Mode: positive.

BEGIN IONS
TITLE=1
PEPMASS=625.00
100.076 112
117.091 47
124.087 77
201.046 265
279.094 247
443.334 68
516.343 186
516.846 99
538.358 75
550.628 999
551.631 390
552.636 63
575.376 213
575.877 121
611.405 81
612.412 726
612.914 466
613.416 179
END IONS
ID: Likely siloxane background ion. A better scan would help confirm this. Eluted at 749 s.

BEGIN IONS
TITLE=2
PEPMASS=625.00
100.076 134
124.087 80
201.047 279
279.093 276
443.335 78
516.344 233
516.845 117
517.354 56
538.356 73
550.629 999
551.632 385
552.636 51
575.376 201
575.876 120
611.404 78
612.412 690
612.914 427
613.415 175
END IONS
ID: Likely siloxane background ion. A better scan would help confirm this. Eluted at 750 s.

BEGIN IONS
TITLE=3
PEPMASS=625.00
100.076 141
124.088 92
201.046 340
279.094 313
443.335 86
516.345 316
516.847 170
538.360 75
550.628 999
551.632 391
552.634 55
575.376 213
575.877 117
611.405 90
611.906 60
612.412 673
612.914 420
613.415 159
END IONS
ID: Likely siloxane background ion. A better scan would help confirm this. Eluted at 750 s.

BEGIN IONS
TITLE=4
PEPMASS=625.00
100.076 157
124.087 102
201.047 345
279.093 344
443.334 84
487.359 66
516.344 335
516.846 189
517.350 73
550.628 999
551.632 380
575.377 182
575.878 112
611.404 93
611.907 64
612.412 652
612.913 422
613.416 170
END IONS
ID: Likely siloxane background ion. A better scan would help confirm this. Eluted at 750 s.

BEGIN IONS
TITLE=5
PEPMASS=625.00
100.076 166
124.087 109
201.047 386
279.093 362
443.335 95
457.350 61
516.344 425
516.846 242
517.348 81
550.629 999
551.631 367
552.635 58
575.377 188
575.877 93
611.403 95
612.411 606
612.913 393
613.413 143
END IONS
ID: Likely siloxane background ion. A better scan would help confirm this. Eluted at 750 s.

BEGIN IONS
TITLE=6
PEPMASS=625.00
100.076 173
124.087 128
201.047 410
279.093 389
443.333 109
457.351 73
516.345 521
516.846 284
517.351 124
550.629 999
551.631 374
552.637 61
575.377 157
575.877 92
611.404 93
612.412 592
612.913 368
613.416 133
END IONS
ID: Likely siloxane background ion. A better scan would help confirm this. Eluted at 751 s.

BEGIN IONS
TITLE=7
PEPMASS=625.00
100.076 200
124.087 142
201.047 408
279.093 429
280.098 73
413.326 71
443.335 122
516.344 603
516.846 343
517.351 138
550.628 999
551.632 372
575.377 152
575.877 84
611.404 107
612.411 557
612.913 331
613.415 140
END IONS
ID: Likely siloxane background ion. A better scan would help confirm this. Eluted at 751 s.

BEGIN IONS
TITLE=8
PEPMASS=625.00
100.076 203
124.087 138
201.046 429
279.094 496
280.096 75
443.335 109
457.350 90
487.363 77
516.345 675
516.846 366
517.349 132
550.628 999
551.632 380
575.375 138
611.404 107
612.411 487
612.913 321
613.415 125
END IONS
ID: Likely siloxane background ion. A better scan would help confirm this. Eluted at 751 s.

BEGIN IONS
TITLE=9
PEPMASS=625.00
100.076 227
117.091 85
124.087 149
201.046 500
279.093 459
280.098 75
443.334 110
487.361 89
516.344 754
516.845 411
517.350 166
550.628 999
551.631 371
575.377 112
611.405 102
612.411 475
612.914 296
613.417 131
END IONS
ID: Likely siloxane background ion. A better scan would help confirm this. Eluted at 751 s.

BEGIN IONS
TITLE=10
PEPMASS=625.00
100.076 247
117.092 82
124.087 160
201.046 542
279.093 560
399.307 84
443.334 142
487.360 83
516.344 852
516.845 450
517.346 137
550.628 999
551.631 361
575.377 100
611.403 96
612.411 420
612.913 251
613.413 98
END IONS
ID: Likely siloxane background ion. A better scan would help confirm this. Eluted at 752 s.

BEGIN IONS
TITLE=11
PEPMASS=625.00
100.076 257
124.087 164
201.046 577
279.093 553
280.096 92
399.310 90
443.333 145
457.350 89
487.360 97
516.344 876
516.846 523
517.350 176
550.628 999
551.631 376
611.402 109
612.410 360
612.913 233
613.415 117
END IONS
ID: Likely siloxane background ion. A better scan would help confirm this. Eluted at 752 s.

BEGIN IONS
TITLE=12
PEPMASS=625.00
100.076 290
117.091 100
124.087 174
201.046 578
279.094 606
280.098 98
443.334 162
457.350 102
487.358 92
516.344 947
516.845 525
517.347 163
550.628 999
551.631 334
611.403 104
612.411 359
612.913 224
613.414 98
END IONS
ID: Likely siloxane background ion. A better scan would help confirm this. Eluted at 752 s.

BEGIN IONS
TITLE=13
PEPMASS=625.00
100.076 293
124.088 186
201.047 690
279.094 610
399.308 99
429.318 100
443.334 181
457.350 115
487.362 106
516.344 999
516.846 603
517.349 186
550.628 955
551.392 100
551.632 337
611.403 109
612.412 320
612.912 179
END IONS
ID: Likely siloxane background ion. A better scan would help confirm this. Eluted at 752 s.

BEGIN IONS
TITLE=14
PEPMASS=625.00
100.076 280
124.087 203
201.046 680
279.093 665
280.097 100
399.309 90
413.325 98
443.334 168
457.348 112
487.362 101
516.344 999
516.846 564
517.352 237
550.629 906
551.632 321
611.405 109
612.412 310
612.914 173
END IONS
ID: Likely siloxane background ion. A better scan would help confirm this. Eluted at 753 s.

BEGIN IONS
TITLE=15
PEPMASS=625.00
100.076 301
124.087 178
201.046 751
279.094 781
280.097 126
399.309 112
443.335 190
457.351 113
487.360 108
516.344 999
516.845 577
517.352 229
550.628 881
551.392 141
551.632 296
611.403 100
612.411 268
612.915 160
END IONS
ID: Likely siloxane background ion. A better scan would help confirm this. Eluted at 753 s.

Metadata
Source given for the study: cover crops
Setting: hydroponic
Method: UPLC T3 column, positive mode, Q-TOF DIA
Material: root exudate
Project: CoverCrop RootExudates LCMS/MS DIA
